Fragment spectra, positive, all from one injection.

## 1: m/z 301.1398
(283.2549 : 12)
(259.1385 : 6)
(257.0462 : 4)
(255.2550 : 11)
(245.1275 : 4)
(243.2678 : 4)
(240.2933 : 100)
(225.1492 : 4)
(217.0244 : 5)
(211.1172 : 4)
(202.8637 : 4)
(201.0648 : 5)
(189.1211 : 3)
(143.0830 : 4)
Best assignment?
Composition C16H22NaO4+; not identified further. A better scan would help confirm this. tR 720 s.

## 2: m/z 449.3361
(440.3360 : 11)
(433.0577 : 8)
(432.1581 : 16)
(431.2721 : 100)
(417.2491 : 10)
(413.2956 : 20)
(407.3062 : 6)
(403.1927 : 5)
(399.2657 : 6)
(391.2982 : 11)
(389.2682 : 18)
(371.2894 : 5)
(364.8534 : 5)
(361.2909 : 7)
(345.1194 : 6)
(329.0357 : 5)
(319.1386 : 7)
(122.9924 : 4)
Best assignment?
Ion formula probably C26H45N2O4+. A better scan would help confirm this. Much of the strong signal is not assigned to this ion. tR 721 s.

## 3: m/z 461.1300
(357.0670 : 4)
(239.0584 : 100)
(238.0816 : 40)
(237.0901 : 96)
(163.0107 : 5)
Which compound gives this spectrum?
Formula candidates: C21H25N4O4S2+ 0.46. tR 726 s.

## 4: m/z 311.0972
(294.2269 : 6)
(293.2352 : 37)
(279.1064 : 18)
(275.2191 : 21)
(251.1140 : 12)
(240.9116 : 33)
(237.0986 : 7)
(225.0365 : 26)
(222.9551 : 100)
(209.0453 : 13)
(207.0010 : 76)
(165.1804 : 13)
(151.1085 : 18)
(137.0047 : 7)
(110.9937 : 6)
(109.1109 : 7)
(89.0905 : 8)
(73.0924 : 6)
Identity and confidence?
Likely siloxane background ion. A better scan would help confirm this. Estimated probability 0.93. tR 726 s.

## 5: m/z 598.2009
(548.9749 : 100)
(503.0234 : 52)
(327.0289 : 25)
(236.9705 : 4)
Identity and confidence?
Likely siloxane background ion. A better scan would help confirm this. Estimated probability 0.93. tR 738 s.

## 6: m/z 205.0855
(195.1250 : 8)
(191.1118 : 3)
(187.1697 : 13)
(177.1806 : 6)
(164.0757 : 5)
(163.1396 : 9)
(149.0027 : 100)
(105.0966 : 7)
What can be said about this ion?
Ion formula probably C12H13O3+. A better scan would help confirm this. Much of the strong signal is not assigned to this ion. tR 739 s.

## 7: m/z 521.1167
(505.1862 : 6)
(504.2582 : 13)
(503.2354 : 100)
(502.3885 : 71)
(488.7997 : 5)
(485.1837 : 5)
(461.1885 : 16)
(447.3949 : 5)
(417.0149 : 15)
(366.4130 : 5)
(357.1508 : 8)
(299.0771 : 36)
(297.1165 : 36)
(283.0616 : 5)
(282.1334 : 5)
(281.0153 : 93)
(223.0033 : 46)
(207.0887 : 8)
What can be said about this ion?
Likely siloxane background ion. A better scan would help confirm this. Estimated probability 0.93. tR 741 s.

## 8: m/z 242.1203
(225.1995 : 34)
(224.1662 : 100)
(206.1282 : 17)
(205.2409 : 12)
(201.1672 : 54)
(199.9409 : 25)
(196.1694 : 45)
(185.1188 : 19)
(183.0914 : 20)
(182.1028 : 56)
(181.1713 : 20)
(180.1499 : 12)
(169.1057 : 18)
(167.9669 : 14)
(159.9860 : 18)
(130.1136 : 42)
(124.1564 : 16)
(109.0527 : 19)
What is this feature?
Ion formula probably C12H20NO2S+. A better scan would help confirm this. Much of the strong signal is not assigned to this ion. tR 747 s.

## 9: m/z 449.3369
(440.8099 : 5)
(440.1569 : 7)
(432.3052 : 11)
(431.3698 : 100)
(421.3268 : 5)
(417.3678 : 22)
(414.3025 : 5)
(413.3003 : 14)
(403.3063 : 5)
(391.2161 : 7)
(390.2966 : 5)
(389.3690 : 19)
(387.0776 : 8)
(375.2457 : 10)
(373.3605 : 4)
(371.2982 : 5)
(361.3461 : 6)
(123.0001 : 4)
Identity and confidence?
Ion formula probably C26H45N2O4+. A better scan would help confirm this. Much of the strong signal is not assigned to this ion. tR 748 s.

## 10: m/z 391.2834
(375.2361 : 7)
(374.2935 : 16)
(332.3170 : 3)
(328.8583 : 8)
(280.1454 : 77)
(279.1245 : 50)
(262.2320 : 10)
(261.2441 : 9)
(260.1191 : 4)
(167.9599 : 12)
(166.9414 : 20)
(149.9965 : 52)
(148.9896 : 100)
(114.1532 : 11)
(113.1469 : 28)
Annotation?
Ion formula probably C24H39O4+. A better scan would help confirm this. Much of the strong signal is not assigned to this ion. tR 757 s.

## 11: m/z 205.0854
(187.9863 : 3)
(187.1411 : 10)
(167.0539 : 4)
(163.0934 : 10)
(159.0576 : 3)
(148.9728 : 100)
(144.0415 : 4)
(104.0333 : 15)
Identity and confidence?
Ion formula probably C12H13O3+. A better scan would help confirm this. Much of the strong signal is not assigned to this ion. tR 759 s.

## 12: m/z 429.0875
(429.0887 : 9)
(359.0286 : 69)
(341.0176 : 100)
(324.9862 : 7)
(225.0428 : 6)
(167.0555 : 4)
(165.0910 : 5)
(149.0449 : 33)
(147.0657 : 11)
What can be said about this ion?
Likely siloxane background ion. Estimated probability 0.95. tR 768 s.

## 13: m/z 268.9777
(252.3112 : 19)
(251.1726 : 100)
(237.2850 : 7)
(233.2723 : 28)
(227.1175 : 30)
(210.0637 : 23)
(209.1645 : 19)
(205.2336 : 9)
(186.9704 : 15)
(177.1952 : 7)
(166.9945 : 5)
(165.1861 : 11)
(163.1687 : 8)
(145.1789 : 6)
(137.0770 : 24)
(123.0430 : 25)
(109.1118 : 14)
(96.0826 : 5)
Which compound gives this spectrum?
Likely inorganic or metal-containing ion. A better scan would help confirm this. Estimated probability 0.78. tR 784 s.

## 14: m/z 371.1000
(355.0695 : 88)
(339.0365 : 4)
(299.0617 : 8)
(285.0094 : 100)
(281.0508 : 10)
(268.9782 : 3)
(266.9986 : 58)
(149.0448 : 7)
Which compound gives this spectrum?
Likely siloxane background ion. A better scan would help confirm this. Estimated probability 0.93. tR 785 s.

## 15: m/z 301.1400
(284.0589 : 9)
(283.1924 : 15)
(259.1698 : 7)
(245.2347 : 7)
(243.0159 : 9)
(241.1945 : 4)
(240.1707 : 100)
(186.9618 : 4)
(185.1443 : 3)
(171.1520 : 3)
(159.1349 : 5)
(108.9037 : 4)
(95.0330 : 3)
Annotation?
Ion formula probably C16H22NaO4+. tR 786 s.

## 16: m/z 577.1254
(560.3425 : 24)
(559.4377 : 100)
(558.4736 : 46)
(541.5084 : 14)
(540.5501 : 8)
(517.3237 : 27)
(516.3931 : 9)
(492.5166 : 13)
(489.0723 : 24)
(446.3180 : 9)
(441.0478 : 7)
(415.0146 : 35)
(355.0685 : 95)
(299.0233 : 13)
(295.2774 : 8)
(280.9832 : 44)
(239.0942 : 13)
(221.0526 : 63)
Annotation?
Likely siloxane background ion. A better scan would help confirm this. Estimated probability 0.93. tR 787 s.

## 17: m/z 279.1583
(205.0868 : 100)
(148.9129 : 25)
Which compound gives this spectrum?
Composition C16H23O4+; not identified further. A better scan would help confirm this. tR 789 s.

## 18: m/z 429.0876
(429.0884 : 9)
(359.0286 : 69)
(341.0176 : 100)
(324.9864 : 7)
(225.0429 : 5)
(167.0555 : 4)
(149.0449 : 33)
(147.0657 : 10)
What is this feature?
Likely siloxane background ion. Estimated probability 0.95. tR 791 s.

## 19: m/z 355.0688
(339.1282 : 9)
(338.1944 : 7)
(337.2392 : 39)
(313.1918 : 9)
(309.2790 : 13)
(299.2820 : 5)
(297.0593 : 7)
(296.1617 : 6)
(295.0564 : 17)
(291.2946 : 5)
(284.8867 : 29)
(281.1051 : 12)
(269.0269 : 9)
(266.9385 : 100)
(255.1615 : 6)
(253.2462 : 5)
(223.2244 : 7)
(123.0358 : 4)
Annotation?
Likely siloxane background ion. A better scan would help confirm this. Estimated probability 0.93. tR 794 s.

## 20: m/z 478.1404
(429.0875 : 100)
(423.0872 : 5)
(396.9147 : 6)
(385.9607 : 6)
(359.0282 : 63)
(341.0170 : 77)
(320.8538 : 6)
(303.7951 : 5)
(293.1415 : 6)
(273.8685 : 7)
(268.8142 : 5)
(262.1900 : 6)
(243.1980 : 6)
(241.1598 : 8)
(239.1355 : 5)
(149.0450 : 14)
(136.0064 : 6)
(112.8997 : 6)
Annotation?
Likely siloxane background ion. Estimated probability 0.95. tR 794 s.

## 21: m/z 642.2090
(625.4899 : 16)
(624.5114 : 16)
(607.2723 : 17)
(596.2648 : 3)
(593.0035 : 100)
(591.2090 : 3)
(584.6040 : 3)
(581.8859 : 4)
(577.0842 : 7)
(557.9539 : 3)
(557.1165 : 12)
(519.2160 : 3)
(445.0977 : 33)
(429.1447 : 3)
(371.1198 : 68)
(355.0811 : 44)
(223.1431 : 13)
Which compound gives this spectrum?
Likely siloxane background ion. A better scan would help confirm this. Estimated probability 0.93. tR 796 s.

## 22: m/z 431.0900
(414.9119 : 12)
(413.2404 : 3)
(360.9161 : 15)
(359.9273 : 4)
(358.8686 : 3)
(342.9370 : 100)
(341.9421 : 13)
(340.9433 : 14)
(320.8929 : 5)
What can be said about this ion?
Likely inorganic or metal-containing ion. Estimated probability 0.80. tR 800 s.

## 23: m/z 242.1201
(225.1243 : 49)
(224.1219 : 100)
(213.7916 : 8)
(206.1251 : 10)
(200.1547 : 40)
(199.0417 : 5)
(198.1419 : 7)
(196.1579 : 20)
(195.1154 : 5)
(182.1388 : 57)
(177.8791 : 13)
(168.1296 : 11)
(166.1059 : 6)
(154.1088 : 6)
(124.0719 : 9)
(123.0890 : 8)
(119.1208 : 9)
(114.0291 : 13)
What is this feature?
Ion formula probably C12H20NO2S+. A better scan would help confirm this. Much of the strong signal is not assigned to this ion. tR 809 s.

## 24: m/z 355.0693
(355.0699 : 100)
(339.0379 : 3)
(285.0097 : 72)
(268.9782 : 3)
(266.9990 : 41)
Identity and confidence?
Likely siloxane background ion. Estimated probability 0.95. tR 815 s.

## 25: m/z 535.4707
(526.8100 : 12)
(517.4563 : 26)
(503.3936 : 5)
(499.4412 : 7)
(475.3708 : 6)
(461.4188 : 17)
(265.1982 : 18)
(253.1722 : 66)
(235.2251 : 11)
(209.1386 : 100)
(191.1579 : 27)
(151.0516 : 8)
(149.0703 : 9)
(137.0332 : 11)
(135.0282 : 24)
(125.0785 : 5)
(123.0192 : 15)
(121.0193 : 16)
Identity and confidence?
Ion formula probably C34H63O4+. A better scan would help confirm this. Much of the strong signal is not assigned to this ion. tR 819 s.

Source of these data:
Organism: Homo sapiens
Instrument: LTQ Velos ETD
Run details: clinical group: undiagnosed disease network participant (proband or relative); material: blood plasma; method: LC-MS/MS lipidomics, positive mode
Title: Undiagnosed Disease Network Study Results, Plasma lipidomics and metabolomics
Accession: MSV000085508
